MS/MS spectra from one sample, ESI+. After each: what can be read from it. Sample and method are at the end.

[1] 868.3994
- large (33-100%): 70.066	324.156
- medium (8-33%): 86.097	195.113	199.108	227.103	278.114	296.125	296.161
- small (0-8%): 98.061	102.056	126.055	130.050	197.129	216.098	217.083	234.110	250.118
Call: Small ions: 126.055 C6H8NO2+, 102.056 C4H8NO2+, 98.061 C5H8NO+, 86.097 C5H12N+, 70.066 C4H8N+. Commonly read as 86.097 (leucine or isoleucine immonium), 70.066 (proline immonium), though other structures fit. RT = 275 s

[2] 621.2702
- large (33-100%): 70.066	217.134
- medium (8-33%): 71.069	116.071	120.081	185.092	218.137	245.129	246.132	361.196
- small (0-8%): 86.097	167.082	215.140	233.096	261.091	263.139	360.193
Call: Small ions: 120.081 C8H10N+, 116.071 C5H10NO2+, 86.097 C5H12N+, 70.066 C4H8N+. Commonly read as 70.066 (proline immonium), though other structures fit. RT = 315 s

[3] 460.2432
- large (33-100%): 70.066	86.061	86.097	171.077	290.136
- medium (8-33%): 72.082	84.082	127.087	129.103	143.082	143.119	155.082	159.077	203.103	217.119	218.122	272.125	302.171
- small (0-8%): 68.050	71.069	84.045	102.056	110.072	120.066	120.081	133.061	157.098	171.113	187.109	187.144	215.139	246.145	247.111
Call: Small ions: 171.113 C8H15N2O2+, 171.077 C7H11N2O3+, 159.077 C6H11N2O3+, 143.119 C7H15N2O+, 143.082 C6H11N2O2+, 129.103 C6H13N2O+, 127.087 C6H11N2O+, 120.081 C8H10N+, 120.066 C4H10NO3+, 102.056 C4H8NO2+, 86.097 C5H12N+, 86.061 C4H8NO+, 84.082 C5H10N+, 84.045 C4H6NO+, 72.082 C4H10N+, 68.050 C4H6N+. Commonly read as 86.097 (leucine or isoleucine immonium), 84.082 (lysine or pipecolate immonium), though other structures fit. RT = 101 s

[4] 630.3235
- large (33-100%): 70.066 [C4H8N+]	147.077 [C5H11N2O3+]	244.130 [C10H18N3O4+]
- medium (8-33%): 84.082 [C5H10N+]	86.061 [C4H8NO+]	86.097 [C5H12N+]	120.081 [C8H10N+]	129.103 [C6H13N2O+]	130.050 [C5H8NO3+]	171.077 [C7H11N2O3+]	227.104 [C10H15N2O4+]	286.104 [C11H16N3O6+]
- small (0-8%): 72.082 [C4H10N+]	84.045 [C4H6NO+]	116.071 [C5H10NO2+]	127.087 [C6H11N2O+]	143.082 [C6H11N2O2+]	155.082 [C7H11N2O2+]	215.140 [C10H19N2O3+]	222.124 [C11H16N3O2+]	240.134	241.134 [C15H17N2O+]	369.195	474.215 [C25H32NO8+]
Call: Best ion formula, uncertain: C30H44N7O8+. This scan alone may not settle the call. RT = 127 s.
Possible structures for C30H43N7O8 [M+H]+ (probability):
10% NCCCCC(NC(=O)C1CCC(=O)N1)C(=O)NC(Cc1ccccc1)C(=O)N1CCCC1C(=O)NC(CCC(N)=O)C(=O)O (in silico)
90% none of these

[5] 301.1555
- large (33-100%): 70.066 [C4H8N+]	127.087 [C6H11N2O+]	155.082 [C7H11N2O2+]
- medium (8-33%): 84.082 [C5H10N+]	101.072 [C4H9N2O+]	110.072	129.103 [C6H13N2O+]	147.077 [C5H11N2O3+]	187.108 [C8H15N2O3+]	244.130	301.151
- small (0-8%): 84.045 [C4H6NO+]	86.061 [C4H8NO+]	86.097 [C5H12N+]	116.071 [C5H10NO2+]	130.050 [C5H8NO3+]	173.093 [C7H13N2O3+]	226.119
Call: Best ion formula, uncertain: C17H21N2O3+. The call may need more than this one scan. RT = 44 s

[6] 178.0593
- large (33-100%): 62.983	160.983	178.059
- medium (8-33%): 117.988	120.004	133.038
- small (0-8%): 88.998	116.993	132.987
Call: The ion is C6H9N3NaO2+. RT = 38 s

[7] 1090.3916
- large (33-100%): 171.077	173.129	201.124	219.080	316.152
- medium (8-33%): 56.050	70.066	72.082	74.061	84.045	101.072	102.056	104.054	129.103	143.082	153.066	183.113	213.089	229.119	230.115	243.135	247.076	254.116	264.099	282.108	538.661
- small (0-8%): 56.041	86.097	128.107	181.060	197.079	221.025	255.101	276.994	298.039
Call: Small ions: 171.077 C7H11N2O3+, 153.066 C7H9N2O2+, 143.082 C6H11N2O2+, 129.103 C6H13N2O+, 128.107 C7H14NO+, 102.056 C4H8NO2+, 101.072 C4H9N2O+, 86.097 C5H12N+, 84.045 C4H6NO+, 74.061 C3H8NO+, 72.082 C4H10N+, 70.066 C4H8N+. Commonly read as 84.045 (glutamate or glutamine fragment), 70.066 (proline immonium), though other structures fit. RT = 271 s

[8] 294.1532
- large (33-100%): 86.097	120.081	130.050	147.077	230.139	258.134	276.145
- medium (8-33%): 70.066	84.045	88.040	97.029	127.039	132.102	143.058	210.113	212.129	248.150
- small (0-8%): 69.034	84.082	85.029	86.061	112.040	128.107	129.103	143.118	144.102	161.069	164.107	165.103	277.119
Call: Small ions: 147.077 C5H11N2O3+, 144.102 C7H14NO2+, 132.102 C6H14NO2+, 130.050 C5H8NO3+, 128.107 C7H14NO+, 120.081 C8H10N+, 112.040 C5H6NO2+, 97.029 C5H5O2+, 88.040 C3H6NO2+, 86.097 C5H12N+, 86.061 C4H8NO+, 84.082 C5H10N+, 84.045 C4H6NO+, 70.066 C4H8N+. Commonly read as 120.081 (phenylalanine immonium), 86.097 (leucine or isoleucine immonium), though other structures fit. RT = 59 s

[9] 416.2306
- large (33-100%): 70.066 [C4H8N+]	86.097 [C5H12N+]	110.072 [C5H8N3+]	166.062 [C7H8N3O2+]	251.151 [C12H19N4O2+]
- medium (8-33%): 72.082 [C4H10N+]	129.103 [C6H13N2O+]	178.135 [C10H16N3+]	223.156 [C11H19N4O+]	230.158	234.124 [C12H16N3O2+]	285.133	303.146 [C15H19N4O3+]
- small (0-8%): 71.069	84.081 [C5H10N+]	116.071 [C5H10NO2+]	133.061 [C4H9N2O3+]	143.118 [C7H15N2O+]	156.077 [C6H10N3O2+]	171.113 [C8H15N2O2+]	229.155 [C11H21N2O3+]	416.229 [C21H30N5O4+ precursor]
Call: [M+H]+ of C21H29N5O4; a weak lead is CCC(C)C(N)C(=O)NC(Cc1cnc[nH]1)C(=O)NC(Cc1ccccc1)C(=O)O or something close to it. This scan alone may not settle the call. RT = 182 s.
Possible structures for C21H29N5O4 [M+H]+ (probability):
15% CCC(C)C(N)C(=O)NC(Cc1cnc[nH]1)C(=O)NC(Cc1ccccc1)C(=O)O
3% CC(C)CC(N)C(=O)NC(Cc1cnc[nH]1)C(=O)NC(Cc1ccccc1)C(=O)O
82% none of these

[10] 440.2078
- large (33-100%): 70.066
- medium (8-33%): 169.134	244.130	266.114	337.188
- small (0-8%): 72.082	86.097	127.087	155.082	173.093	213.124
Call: Small ions: 169.134 C9H17N2O+, 127.087 C6H11N2O+, 86.097 C5H12N+, 70.066 C4H8N+. Commonly read as 70.066 (proline immonium), though other structures fit. RT = 186 s

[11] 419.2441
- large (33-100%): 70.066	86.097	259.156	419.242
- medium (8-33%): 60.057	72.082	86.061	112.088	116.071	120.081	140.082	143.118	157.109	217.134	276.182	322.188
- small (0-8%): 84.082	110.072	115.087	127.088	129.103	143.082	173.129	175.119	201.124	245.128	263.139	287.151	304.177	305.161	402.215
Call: Small ions: 157.109 C6H13N4O+, 143.118 C7H15N2O+, 143.082 C6H11N2O2+, 140.082 C6H10N3O+, 129.103 C6H13N2O+, 127.088 C6H11N2O+, 120.081 C8H10N+, 116.071 C5H10NO2+, 115.087 C5H11N2O+, 112.088 C5H10N3+, 110.072 C5H8N3+, 86.097 C5H12N+, 86.061 C4H8NO+, 84.082 C5H10N+, 72.082 C4H10N+, 70.066 C4H8N+. Commonly read as 120.081 (phenylalanine immonium), 86.097 (leucine or isoleucine immonium), 70.066 (proline immonium), though other structures fit. Formula candidates: C17H35N6O4S+ (100% of fragment height); C25H31N4O2+ (89% of fragment height). RT = 111 s

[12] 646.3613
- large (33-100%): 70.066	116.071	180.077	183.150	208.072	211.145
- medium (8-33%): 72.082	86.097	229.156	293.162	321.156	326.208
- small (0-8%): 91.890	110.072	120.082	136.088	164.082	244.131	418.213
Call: Small ions: 116.071 C5H10NO2+, 86.097 C5H12N+, 70.066 C4H8N+. Commonly read as 86.097 (leucine or isoleucine immonium), 70.066 (proline immonium), though other structures fit. RT = 353 s

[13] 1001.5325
- large (33-100%): 70.066 [C4H8N+]	72.082 [C4H10N+]	136.076 [C8H10NO+]	169.134 [C9H17N2O+]	197.129 [C10H17N2O2+]	215.140 [C10H19N2O3+]
- medium (8-33%): 86.097 [C5H12N+]	127.087 [C6H11N2O+]	155.082 [C7H11N2O2+]	181.098 [C9H13N2O2+]	275.103 [C14H15N2O4+]	292.130 [C14H18N3O4+]
- small (0-8%): 84.045 [C4H6NO+]	101.072 [C4H9N2O+]	147.044 [C9H7O2+]	209.092 [C10H13N2O3+]	258.109 [C10H16N3O5+]	272.161 [C12H22N3O4+]	280.166 [C14H22N3O3+]	310.213 [C16H28N3O3+]	421.173
Call: Likely CC(C)CC(NC(=O)C(NC(=O)C1CCCN1C(=O)C(CCC(=O)O)NC(=O)C(CCC(N)=O)NC(=O)C(N)Cc1ccc(O)cc1)C(C)C)C(=O)NCC(=O)N1CCCC1C(=O)NC(C(=O)O)C(C)C or a close isomer (C47H72N10O14, [M+H]+). RT = 315 s.
Possible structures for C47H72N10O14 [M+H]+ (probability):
74% CC(C)CC(NC(=O)C(NC(=O)C1CCCN1C(=O)C(CCC(=O)O)NC(=O)C(CCC(N)=O)NC(=O)C(N)Cc1ccc(O)cc1)C(C)C)C(=O)NCC(=O)N1CCCC1C(=O)NC(C(=O)O)C(C)C
26% none of these

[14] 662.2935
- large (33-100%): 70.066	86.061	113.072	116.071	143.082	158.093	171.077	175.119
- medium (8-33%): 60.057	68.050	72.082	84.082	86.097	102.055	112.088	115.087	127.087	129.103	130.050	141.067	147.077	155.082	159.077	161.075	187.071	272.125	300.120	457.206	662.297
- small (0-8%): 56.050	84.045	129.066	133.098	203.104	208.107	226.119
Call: Small ions: 171.077 C7H11N2O3+, 159.077 C6H11N2O3+, 158.093 C6H12N3O2+, 155.082 C7H11N2O2+, 147.077 C5H11N2O3+, 143.082 C6H11N2O2+, 141.067 C6H9N2O2+, 133.098 C5H13N2O2+, 130.050 C5H8NO3+, 129.103 C6H13N2O+, 129.066 C5H9N2O2+, 127.087 C6H11N2O+, 116.071 C5H10NO2+, 115.087 C5H11N2O+, 113.072 C5H9N2O+, 112.088 C5H10N3+, 102.055 C4H8NO2+, 86.097 C5H12N+, 86.061 C4H8NO+, 84.082 C5H10N+, 84.045 C4H6NO+, 72.082 C4H10N+, 70.066 C4H8N+, 56.050 C3H6N+. Commonly read as 84.082 (lysine or pipecolate immonium), 70.066 (proline immonium), though other structures fit. RT = 57 s

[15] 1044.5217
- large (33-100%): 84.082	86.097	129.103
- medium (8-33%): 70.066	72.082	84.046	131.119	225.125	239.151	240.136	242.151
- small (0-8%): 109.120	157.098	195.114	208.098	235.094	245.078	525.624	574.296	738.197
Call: Small ions: 157.098 C7H13N2O2+, 131.119 C6H15N2O+, 129.103 C6H13N2O+, 86.097 C5H12N+, 84.082 C5H10N+. Commonly read as 86.097 (leucine or isoleucine immonium), 84.082 (lysine or pipecolate immonium), though other structures fit. RT = 102 s

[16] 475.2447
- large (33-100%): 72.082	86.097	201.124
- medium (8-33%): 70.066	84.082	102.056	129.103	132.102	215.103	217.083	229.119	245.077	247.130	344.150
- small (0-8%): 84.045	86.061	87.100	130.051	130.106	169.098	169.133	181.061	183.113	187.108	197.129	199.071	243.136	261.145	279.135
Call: Small ions: 169.098 C8H13N2O2+, 132.102 C6H14NO2+, 129.103 C6H13N2O+, 102.056 C4H8NO2+, 86.097 C5H12N+, 84.082 C5H10N+, 84.045 C4H6NO+, 72.082 C4H10N+, 70.066 C4H8N+. Commonly read as 86.097 (leucine or isoleucine immonium), 70.066 (proline immonium), though other structures fit. Formula candidates: C25H35N2O7+ (92% of fragment height). RT = 144 s

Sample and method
Sample origin: Bacteroides thetaiotaomicron
MS platform: Q Exactive
Study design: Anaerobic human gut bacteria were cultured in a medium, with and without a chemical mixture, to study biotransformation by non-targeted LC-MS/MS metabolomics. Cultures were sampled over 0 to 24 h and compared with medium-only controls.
Treatment: chemical mixture added
Strain: VPI-5482
Time: 18 h
Extract: methanol-water 1:1
Method: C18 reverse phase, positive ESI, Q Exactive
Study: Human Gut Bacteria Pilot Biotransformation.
